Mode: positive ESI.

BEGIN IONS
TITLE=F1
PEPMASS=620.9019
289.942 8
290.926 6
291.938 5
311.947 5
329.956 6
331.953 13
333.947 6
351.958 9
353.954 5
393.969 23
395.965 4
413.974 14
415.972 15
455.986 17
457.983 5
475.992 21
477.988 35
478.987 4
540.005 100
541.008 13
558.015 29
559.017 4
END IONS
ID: Likely inorganic or metal-containing ion. Elutes at 7.4 min.

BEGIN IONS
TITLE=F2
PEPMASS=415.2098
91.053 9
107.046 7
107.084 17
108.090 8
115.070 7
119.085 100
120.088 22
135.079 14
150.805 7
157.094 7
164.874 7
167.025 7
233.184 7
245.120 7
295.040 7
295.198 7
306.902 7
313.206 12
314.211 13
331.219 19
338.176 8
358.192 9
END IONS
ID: Tentative composition C24H31O6+. Elutes at 7.8 min.

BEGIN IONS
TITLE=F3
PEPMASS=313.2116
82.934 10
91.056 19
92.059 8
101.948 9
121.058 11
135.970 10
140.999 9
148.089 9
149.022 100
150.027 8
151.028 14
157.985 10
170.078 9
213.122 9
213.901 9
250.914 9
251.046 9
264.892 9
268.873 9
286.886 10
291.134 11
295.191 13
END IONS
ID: Tentative composition C16H29N2O4+. Elutes at 9.4 min.

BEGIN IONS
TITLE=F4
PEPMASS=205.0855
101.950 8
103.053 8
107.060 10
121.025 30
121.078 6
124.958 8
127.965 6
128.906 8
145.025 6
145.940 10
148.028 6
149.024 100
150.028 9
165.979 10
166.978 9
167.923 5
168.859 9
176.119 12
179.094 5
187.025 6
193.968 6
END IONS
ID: Losses from the precursor: C4H8 to 149.024. Tentative composition C12H13O3+. Elutes at 9.5 min.

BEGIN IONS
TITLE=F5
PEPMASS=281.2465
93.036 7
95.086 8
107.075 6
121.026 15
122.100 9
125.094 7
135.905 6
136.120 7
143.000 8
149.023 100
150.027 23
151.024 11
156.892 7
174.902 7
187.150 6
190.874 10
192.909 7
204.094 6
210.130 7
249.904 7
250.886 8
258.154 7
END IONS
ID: Tentative composition C18H33O2+. A better scan would help confirm this. Some main peaks are unassigned, so the spectrum may be mixed. Elutes at 9.8 min.

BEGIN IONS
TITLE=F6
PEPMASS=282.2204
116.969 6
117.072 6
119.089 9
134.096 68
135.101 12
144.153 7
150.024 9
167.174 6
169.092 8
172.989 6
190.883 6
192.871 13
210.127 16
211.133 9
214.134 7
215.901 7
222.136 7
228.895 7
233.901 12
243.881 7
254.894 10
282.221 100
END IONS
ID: C20H28N+; most likely C20H27N as [M+H]+. No structure assigned. Elutes at 11.4 min.

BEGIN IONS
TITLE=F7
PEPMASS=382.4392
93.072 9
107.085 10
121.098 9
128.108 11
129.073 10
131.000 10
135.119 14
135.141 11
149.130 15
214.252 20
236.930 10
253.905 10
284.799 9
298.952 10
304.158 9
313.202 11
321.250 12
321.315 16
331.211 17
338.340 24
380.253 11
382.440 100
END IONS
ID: Tentative composition C26H56N+. Some main peaks are unassigned, so the spectrum may be mixed. Elutes at 11.6 min.

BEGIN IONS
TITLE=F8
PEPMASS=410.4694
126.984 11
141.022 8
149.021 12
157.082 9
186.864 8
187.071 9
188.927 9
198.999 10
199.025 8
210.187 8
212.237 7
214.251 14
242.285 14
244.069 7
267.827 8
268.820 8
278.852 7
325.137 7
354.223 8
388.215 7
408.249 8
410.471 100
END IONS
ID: Tentative composition C28H60N+. A better scan would help confirm this. Elutes at 12.2 min.

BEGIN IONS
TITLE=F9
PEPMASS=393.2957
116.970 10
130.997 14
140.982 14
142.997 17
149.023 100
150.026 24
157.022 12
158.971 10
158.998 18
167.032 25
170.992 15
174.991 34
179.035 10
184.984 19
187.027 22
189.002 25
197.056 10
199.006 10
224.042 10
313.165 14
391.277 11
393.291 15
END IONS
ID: Tentative composition C22H42NaO4+. A better scan would help confirm this. Some main peaks are unassigned, so the spectrum may be mixed. Elutes at 12.8 min.

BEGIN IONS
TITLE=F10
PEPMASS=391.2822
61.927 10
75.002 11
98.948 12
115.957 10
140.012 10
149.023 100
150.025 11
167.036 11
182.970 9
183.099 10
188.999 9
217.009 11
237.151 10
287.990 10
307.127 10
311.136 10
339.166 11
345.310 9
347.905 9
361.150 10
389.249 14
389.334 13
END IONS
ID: Tentative composition C24H39O4+. Some main peaks are unassigned, so the spectrum may be mixed. Elutes at 12.8 min.

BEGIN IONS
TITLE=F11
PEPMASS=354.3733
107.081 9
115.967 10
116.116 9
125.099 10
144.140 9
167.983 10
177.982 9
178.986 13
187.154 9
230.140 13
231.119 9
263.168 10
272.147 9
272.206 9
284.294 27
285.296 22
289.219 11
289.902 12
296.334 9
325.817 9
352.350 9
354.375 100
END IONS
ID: Composition C23H48NO+; not identified further. A better scan would help confirm this. Elutes at 12.9 min.

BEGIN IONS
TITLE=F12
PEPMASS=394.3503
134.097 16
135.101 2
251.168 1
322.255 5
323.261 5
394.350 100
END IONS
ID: Candidate ion formulas, none certain: C25H48NS+ 0.09. Elutes at 13.4 min.

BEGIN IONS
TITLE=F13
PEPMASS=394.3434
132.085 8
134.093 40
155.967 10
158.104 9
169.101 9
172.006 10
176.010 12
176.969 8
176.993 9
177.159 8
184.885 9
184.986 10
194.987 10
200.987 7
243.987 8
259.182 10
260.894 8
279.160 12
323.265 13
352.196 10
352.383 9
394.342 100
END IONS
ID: Tentative composition C28H44N+. The call may need more than this one scan. Elutes at 14.1 min.

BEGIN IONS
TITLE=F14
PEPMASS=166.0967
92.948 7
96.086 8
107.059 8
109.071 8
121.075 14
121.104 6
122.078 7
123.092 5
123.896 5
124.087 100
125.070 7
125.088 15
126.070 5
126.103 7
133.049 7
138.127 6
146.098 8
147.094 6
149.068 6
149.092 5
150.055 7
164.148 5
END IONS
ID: Losses from the precursor: C2H2O to 124.087, CH3NO to 121.075. C8H12N3O+; most likely C8H11N3O as [M+H]+. No structure assigned. Elutes at 16.2 min.
Candidates for C8H11N3O [M+H]+, with the chance of each: 5% CC(=O)Nc1nc(N)ccc1C (in silico); 4% CC(=O)Nc1ccc(C)c(N)n1 (in silico); 3% CC(=O)Nc1cc(C)cc(N)n1 (in silico); 88% none of these

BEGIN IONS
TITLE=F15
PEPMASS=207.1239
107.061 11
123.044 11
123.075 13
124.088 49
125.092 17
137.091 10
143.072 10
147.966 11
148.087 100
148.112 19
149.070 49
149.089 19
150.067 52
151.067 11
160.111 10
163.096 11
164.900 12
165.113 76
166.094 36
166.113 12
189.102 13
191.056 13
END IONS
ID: Losses from the precursor: C2H2O to 165.113. Tentative composition C10H15N4O+. A better scan would help confirm this. Elutes at 16.2 min.

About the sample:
Instrument: maXis
Method: aqueous extract, maXis
Run type: blank
Data set: Human dataset
